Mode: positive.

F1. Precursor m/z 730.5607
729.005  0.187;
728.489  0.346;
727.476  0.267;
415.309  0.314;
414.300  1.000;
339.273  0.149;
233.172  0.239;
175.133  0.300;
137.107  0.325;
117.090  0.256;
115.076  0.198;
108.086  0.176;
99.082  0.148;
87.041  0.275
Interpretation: Fragments with one fitting formula: 137.107 C8H13N2+, 115.076 C6H11O2+. Retention 8.4 min.

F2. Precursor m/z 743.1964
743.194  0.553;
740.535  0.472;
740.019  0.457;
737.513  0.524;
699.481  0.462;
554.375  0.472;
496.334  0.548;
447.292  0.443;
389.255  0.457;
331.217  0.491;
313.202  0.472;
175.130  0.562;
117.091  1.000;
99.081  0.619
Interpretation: Best ion formula, uncertain: C36H35N6O8S2+. Retention 8.5 min.

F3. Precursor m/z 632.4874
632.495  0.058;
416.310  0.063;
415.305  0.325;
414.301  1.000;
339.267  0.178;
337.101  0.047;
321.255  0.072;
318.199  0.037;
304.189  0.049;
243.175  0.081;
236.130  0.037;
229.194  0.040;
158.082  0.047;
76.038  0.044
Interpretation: Best ion formula, uncertain: C38H66NO6+. (p = 0.66). Retention 8.5 min.
Chance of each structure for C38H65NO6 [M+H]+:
- CCCCCCCCCCCC(=O)OC1CCC2(C)C(CCC3C2CC(O)C2(C)C(C(C)CCC(=O)NCC(=O)O)CCC32)C1: 0.21
- something else: 0.79
Assigned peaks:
- 632.495 precursor
- 414.301 C26H40NO3+
- 339.267 C24H35O+
- 243.175 C17H23O+
- 158.082 C7H12NO3+

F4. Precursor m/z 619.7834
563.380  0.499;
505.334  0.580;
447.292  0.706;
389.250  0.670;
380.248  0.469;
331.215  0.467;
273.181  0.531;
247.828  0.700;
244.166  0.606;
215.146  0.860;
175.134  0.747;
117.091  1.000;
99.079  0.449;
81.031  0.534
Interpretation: Fragments with one fitting formula: 117.091 C6H13O2+. Retention 9.5 min.

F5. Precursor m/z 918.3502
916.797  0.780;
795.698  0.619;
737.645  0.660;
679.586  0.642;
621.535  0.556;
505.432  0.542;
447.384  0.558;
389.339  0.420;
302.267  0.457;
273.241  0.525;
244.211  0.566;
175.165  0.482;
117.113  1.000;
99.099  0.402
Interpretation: Fragments with one fitting formula: 117.113 C4H13N4+. Retention 9.5 min.

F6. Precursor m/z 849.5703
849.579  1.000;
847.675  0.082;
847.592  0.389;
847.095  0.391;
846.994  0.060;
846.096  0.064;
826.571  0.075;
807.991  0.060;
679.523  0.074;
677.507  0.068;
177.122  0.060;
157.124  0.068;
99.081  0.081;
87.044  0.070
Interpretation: Fragments with one fitting formula: 99.081 C6H11O+, 87.044 C4H7O2+. Retention 9.8 min.

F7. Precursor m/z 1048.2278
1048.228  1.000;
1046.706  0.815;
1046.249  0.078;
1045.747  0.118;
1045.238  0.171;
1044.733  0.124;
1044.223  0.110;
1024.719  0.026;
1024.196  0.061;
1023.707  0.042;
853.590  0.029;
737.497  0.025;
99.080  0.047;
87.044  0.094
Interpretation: Fragments with one fitting formula: 99.080 C6H11O+, 87.044 C4H7O2+. Retention 10.5 min.

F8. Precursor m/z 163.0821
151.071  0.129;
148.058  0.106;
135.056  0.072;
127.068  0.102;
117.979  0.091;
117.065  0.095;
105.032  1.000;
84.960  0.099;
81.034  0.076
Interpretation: Fragments with one fitting formula: 117.065 C4H9N2O2+. Retention 11.7 min.

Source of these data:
Source: Homo sapiens
Mass spectrometer: maXis
Preparation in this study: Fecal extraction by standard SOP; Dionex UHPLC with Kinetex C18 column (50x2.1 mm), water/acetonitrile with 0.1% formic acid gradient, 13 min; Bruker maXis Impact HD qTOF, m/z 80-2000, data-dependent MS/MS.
Material: feces
Dataset: Danone fermentation study
MassIVE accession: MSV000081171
